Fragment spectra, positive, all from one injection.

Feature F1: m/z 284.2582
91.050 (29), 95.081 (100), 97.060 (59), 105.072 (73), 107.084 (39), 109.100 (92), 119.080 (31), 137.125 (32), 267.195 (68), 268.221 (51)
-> Best ion formula, uncertain: C17H34NO2+. Some main peaks are unassigned, so the spectrum may be mixed. RT 886 s.

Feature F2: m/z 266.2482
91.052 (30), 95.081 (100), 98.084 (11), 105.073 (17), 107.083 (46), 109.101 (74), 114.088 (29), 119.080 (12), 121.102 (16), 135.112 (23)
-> Composition C17H32NO+; not identified further. Some main peaks are unassigned, so the spectrum may be mixed. RT 889 s.

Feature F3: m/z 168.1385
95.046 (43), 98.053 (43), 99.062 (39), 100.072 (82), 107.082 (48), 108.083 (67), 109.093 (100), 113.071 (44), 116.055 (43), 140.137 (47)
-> Best ion formula, uncertain: C10H18NO+. Some main peaks are unassigned, so the spectrum may be mixed. RT 891 s.

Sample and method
Sample origin: Bacteria (unidentified marine isolate)
Acquired on: micrOTOF-Q II
Study design: Marine bacteria isolates were grown in A1 liquid medium and extracted with ethyl acetate for molecular networking. Isolates are annotated with insecticidal and cytotoxic activity and origin.
Sample: material: bacterial culture extract; insecticidal activity class: C; medium: A1 liquid medium; extract: ethyl acetate; method: C18 reverse phase, ESI positive, micrOTOF-Q II
Dataset: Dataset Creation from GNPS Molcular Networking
Keywords: Marine, Bacteria
MassIVE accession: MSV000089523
